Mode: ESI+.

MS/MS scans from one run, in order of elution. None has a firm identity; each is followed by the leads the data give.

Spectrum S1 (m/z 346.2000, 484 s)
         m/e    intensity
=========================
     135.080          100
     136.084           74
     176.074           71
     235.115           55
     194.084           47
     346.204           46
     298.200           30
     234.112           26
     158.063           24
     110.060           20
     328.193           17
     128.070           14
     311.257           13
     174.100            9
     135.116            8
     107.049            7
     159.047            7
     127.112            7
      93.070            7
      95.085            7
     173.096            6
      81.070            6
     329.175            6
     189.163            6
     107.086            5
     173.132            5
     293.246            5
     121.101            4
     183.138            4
Low-mass fragments fit 173.132 C13H17+, 135.116 C10H15+, 135.080 C9H11O+, 128.070 C6H10NO2+, 127.112 C8H15O+, 110.060 C6H8NO+, 107.086 C8H11+, 107.049 C7H7O+, 95.085 C7H11+, 93.070 C7H9+, 81.070 C6H9+. No confident formula. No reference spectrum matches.

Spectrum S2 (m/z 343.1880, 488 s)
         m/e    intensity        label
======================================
     243.099          100  C8H20O6P+
      98.984           93     H4O4P+
     343.188           89  precursor
     143.010           80   C2H8O5P+
     101.096           58    C6H13O+
      83.086           47     C6H11+
     125.000           31   C2H6O4P+
     199.073           30  C6H16O5P+
      89.060           12    C4H9O2+
     325.179           10
     187.036           10  C4H12O6P+
     109.101           10     C8H13+
      95.085           10     C7H11+
     107.085            9     C8H11+
     109.065            8     C7H9O+
     133.101            7
      93.070            7      C7H9+
     145.101            7
     119.085            7     C9H11+
     121.101            7
     135.080            7    C9H11O+
     159.117            6    C12H15+
     169.026            6  C4H10O5P+
     299.162            6 C12H28O6P+
     297.184            6
      95.049            6     C6H7O+
     199.111            6
     105.070            6      C8H9+
     157.101            6    C12H13+
     173.096            6   C12H13O+
     209.134            5
     225.090            5
     325.143            5
Tentatively bis(2-butoxyethyl) 2-hydroxyethyl phosphate, CCCCOCCOP(=O)(OCCO)OCCOCCCC (C14H31O7P, [M+H]+). Likely class: Organic phosphoric acids and derivatives. Confidence 0.61.
Possible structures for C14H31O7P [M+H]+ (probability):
0.61 bis(2-butoxyethyl) 2-hydroxyethyl phosphate, CCCCOCCOP(=O)(OCCO)OCCOCCCC
0.05 CCCCOCCOCCOP(=O)(O)OCCOCCCC (in silico)
0.34 none of these

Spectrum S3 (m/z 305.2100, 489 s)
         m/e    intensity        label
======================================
     287.163          100
     208.146           69 C13H20O2+•
     245.153           43  C16H21O2+
     109.065           40     C7H9O+
     201.127           38   C14H17O+
     159.117           38    C12H15+
     203.143           36   C14H19O+
     259.168           36  C17H23O2+
     145.101           34
     119.085           34     C9H11+
     185.132           33    C14H17+
     133.101           32
     107.085           32     C8H11+
     125.096           31    C8H13O+
     161.096           31   C11H13O+
     121.101           30
     247.132           30  C15H19O3+
     157.101           30    C12H13+
     269.153           28
      93.070           28      C7H9+
     287.199           28
     105.070           27      C8H9+
     203.106           27  C13H15O2+
      85.065           26     C5H9O+
     171.117           26    C13H15+
     241.158           26   C17H21O+
     189.127           26   C13H17O+
     217.158           25   C15H21O+
     187.112           25   C13H15O+
     305.208           25  precursor
     199.147           24    C15H19+
      95.085           24     C7H11+
     189.091           24  C12H13O2+
     173.132           24    C13H17+
     151.075           24   C9H11O2+
     109.101           24     C8H13+
Best ion formula, uncertain: C19H29O3+. Possibly formed in the source. Confidence 0.69.

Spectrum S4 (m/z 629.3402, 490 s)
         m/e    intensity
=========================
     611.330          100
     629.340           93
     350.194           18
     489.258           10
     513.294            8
Neutral losses: H2O to 611.330. Ranked ion formulas (unconfirmed): C32H50N2NaO9+ (score 0.32, explains 90%). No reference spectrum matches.

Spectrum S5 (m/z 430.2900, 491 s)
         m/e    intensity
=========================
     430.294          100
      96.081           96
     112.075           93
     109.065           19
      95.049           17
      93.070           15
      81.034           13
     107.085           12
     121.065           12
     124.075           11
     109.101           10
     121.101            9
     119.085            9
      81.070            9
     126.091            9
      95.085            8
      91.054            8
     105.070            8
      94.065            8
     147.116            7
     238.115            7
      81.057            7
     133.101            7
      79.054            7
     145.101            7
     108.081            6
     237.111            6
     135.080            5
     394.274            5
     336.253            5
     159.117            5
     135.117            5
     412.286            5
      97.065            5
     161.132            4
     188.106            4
Low-mass fragments fit 159.117 C12H15+, 147.116 C11H15+, 135.080 C9H11O+, 126.091 C7H12NO+, 124.075 C7H10NO+, 121.065 C8H9O+, 119.085 C9H11+, 112.075 C6H10NO+, 109.101 C8H13+, 109.065 C7H9O+, 108.081 C7H10N+, 107.085 C8H11+, 105.070 C8H9+, 96.081 C6H10N+, 95.085 C7H11+, 95.049 C6H7O+, 94.065 C6H8N+, 93.070 C7H9+, 91.054 C7H7+, 81.070 C6H9+, 81.034 C5H5O+, 79.054 C6H7+. Ranked ion formulas (unconfirmed): C21H40N3O6+ (score 0.12, explains 100%). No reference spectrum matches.

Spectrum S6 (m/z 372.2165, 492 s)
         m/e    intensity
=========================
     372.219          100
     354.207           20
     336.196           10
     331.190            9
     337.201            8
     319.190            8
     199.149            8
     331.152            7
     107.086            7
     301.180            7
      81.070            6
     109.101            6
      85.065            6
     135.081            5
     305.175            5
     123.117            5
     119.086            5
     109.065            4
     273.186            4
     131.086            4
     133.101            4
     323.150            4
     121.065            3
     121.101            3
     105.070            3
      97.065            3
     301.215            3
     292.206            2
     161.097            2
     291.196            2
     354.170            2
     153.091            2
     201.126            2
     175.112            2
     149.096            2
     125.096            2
Neutral losses: 2 H2O to 336.196. Low-mass fragments fit 149.096 C10H13O+, 135.081 C9H11O+, 125.096 C8H13O+, 123.117 C9H15+, 121.065 C8H9O+, 109.101 C8H13+, 109.065 C7H9O+, 107.086 C8H11+, 105.070 C8H9+, 97.065 C6H9O+, 85.065 C5H9O+, 81.070 C6H9+. No confident formula. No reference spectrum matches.

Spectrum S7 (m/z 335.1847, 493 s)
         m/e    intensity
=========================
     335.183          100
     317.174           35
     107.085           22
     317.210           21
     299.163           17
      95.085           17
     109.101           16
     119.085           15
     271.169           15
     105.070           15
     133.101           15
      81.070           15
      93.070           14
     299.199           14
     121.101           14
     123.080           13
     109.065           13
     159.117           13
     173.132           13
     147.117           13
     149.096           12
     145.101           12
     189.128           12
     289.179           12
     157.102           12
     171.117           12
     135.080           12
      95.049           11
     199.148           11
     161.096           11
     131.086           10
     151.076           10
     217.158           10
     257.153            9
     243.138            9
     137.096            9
Neutral losses: H2O to 317.174, 2 H2O to 299.163, CH2O2 + H2O to 271.169, C6H10O5 to 173.132. Low-mass fragments fit 173.132 C13H17+, 159.117 C12H15+, 151.076 C9H11O2+, 149.096 C10H13O+, 147.117 C11H15+, 137.096 C9H13O+, 135.080 C9H11O+, 123.080 C8H11O+, 119.085 C9H11+, 109.101 C8H13+, 109.065 C7H9O+, 107.085 C8H11+, 105.070 C8H9+, 95.085 C7H11+, 95.049 C6H7O+, 93.070 C7H9+, 81.070 C6H9+. No confident formula. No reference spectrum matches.

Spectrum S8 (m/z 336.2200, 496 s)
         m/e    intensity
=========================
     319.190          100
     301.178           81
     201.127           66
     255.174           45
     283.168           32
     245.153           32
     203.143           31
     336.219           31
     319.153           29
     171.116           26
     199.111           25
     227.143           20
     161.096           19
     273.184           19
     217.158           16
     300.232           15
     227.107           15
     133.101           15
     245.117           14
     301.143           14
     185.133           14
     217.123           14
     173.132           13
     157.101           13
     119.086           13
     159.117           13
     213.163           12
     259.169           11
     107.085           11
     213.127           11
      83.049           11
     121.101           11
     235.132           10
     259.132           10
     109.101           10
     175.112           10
Likely calcium adduct ion: CaC18H34NO2+. Confidence 0.55.

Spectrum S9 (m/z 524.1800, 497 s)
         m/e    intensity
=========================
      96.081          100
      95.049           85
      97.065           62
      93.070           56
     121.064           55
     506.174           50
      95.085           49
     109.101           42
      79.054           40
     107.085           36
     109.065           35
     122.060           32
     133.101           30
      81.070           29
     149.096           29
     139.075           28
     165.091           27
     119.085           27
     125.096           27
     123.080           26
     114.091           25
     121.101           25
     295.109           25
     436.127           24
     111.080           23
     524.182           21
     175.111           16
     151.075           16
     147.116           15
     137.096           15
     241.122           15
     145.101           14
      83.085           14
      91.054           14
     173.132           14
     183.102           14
Low-mass fragments fit 173.132 C13H17+, 165.091 C10H13O2+, 151.075 C9H11O2+, 149.096 C10H13O+, 147.116 C11H15+, 139.075 C8H11O2+, 137.096 C9H13O+, 125.096 C8H13O+, 123.080 C8H11O+, 122.060 C7H8NO+, 121.064 C8H9O+, 119.085 C9H11+, 114.091 C6H12NO+, 111.080 C7H11O+, 109.101 C8H13+, 109.065 C7H9O+, 107.085 C8H11+, 97.065 C6H9O+, 96.081 C6H10N+, 95.085 C7H11+, 95.049 C6H7O+, 93.070 C7H9+, 91.054 C7H7+, 83.085 C6H11+, 81.070 C6H9+, 79.054 C6H7+. No confident formula. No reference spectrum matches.

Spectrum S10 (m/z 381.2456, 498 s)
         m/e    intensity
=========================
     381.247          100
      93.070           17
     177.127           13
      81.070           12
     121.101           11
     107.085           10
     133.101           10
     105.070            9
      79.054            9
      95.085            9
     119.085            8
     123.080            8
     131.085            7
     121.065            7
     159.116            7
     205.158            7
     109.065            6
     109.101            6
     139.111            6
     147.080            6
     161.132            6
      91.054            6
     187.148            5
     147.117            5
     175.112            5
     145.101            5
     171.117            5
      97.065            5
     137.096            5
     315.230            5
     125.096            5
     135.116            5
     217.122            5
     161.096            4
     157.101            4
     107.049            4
Ranked ion formulas (unconfirmed): C22H37O3S+ (score 0.55, explains 100%). Under C22H37O3S+: main product ions: 217.122 C14H17O2+, 205.158 C14H21O+, 187.148 C14H19+, 177.127 C12H17O+, 175.112 C12H15O+, 171.117 C13H15+, 161.132 C12H17+, 161.096 C11H13O+, 159.116 C12H15+, 157.101 C12H13+, 147.117 C11H15+, 147.080 C10H11O+, 139.111 C9H15O+, 137.096 C9H13O+, 135.116 C10H15+, 131.085 C10H11+, 125.096 C8H13O+, 123.080 C8H11O+, 121.065 C8H9O+, 119.085 C9H11+, 109.101 C8H13+, 109.065 C7H9O+, 107.085 C8H11+, 107.049 C7H7O+, 105.070 C8H9+, 97.065 C6H9O+, 95.085 C7H11+, 93.070 C7H9+, 91.054 C7H7+, 81.070 C6H9+, 79.054 C6H7+. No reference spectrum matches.

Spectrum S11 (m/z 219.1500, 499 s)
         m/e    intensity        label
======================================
     219.150          100  precursor
      94.065           86     C6H8N+
     137.071           51   C7H9N2O+
     201.127           30
     159.117           24    C12H15+
     173.132           21
     145.101           19
     131.085           17    C10H11+
     201.090           13
     139.075           12
     135.080           11    C9H11O+
     161.096           11   C11H13O+
     177.127           11   C12H17O+
     159.080           10   C11H11O+
     119.085           10     C9H11+
     173.096           10   C12H13O+
     133.101            9
     105.070            9      C8H9+
      93.070            8      C7H9+
     163.075            8
     107.085            8     C8H11+
     191.142            8
      83.086            7     C6H11+
      81.070            7      C6H9+
     109.101            7     C8H13+
     121.101            6
     201.164            6
     177.091            6
     201.054            6
     157.101            5    C12H13+
     183.116            5
     123.080            5    C8H11O+
      95.085            5     C7H11+
      91.054            5      C7H7+
     117.069            5      C9H9+
     100.112            5    C6H14N+
Likely 1-cyclohexyl-3-phenylurea, O=C(Nc1ccccc1)NC1CCCCC1 (C13H18N2O, [M+H]+). Likely class: Benzene and substituted derivatives. Confidence 0.76.
Possible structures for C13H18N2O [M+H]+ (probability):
0.76 1-cyclohexyl-3-phenylurea, O=C(Nc1ccccc1)NC1CCCCC1
0.24 none of these

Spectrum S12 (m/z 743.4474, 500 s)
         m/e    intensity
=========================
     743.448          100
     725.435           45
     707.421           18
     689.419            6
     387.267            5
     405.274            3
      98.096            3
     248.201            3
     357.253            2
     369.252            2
Neutral losses: H2O to 725.435. Low-mass fragments fit 98.096 C6H12N+. No confident formula. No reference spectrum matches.

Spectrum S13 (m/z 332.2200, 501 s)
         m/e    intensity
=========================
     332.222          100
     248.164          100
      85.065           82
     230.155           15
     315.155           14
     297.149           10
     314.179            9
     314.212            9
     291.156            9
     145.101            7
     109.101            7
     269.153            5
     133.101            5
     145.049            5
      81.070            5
Low-mass fragments fit 109.101 C8H13+, 85.065 C5H9O+. No confident formula. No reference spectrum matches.

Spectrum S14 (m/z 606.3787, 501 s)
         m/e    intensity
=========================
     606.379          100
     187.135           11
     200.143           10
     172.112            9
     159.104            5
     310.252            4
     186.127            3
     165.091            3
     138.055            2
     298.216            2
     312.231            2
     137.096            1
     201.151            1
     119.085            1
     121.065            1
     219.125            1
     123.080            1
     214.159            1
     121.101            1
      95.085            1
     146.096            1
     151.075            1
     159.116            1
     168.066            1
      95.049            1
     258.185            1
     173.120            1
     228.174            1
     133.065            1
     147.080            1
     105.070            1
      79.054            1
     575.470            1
Ranked ion formulas (unconfirmed): C37H52NO6+ (score 0.78, explains 94%). Under C37H52NO6+: peaks explained: 312.231 C21H30NO+, 310.252 C22H32N+, 298.216 C20H28NO+, 258.185 C17H24NO+, 228.174 C16H22N+, 214.159 C15H20N+, 200.143 C14H18N+, 186.127 C13H16N+, 172.112 C12H14N+, 168.066 C8H10NO3+, 165.091 C10H13O2+, 159.116 C12H15+, 151.075 C9H11O2+, 147.080 C10H11O+, 146.096 C10H12N+, 138.055 C7H8NO2+, 137.096 C9H13O+, 133.065 C9H9O+, 123.080 C8H11O+, 121.065 C8H9O+, 119.085 C9H11+, 105.070 C8H9+, 95.085 C7H11+, 95.049 C6H7O+, 79.054 C6H7+. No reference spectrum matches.

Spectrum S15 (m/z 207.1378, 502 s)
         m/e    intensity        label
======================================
     207.137          100  precursor
     189.091           30
     151.111           26   C10H15O+
     189.127           21   C13H17O+
     151.075           17   C9H11O2+
     147.117           16    C11H15+
     123.080           15    C8H11O+
     149.096           13   C10H13O+
     137.060           13    C8H9O2+
      93.070           12      C7H9+
     119.085           12     C9H11+
     165.127           11   C11H17O+
      95.085           11     C7H11+
     161.132           10    C12H17+
     109.101            9     C8H13+
     107.085            9     C8H11+
     109.065            9     C7H9O+
     133.101            9
     105.070            9      C8H9+
     121.101            7
     147.080            7   C10H11O+
     161.096            7   C11H13O+
     139.075            7   C8H11O2+
     123.116            6     C9H15+
     171.116            6    C13H15+
     111.080            6    C7H11O+
     131.085            5    C10H11+
      85.028            5    C4H5O2+
     165.091            5  C10H13O2+
      81.070            5      C6H9+
      91.054            4      C7H7+
     137.096            4    C9H13O+
     179.142            4   C12H19O+
      83.049            3     C5H7O+
     153.091            3   C9H13O2+
     145.101            3
Composition C13H19O2+; not identified further. Confidence 1.00.

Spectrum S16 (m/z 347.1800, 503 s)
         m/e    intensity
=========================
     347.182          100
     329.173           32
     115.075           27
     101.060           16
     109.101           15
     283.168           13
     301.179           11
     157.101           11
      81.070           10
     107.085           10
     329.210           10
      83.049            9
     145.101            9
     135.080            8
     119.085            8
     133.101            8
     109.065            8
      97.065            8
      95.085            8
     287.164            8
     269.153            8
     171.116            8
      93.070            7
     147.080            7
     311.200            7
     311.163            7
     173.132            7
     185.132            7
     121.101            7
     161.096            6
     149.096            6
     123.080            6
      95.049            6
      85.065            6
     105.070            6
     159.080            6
Low-mass fragments fit 173.132 C13H17+, 171.116 C13H15+, 157.101 C12H13+, 149.096 C10H13O+, 147.080 C10H11O+, 135.080 C9H11O+, 123.080 C8H11O+, 119.085 C9H11+, 115.075 C6H11O2+, 109.101 C8H13+, 109.065 C7H9O+, 107.085 C8H11+, 105.070 C8H9+, 101.060 C5H9O2+, 97.065 C6H9O+, 95.085 C7H11+, 95.049 C6H7O+, 93.070 C7H9+, 85.065 C5H9O+, 83.049 C5H7O+, 81.070 C6H9+. No confident formula. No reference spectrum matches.
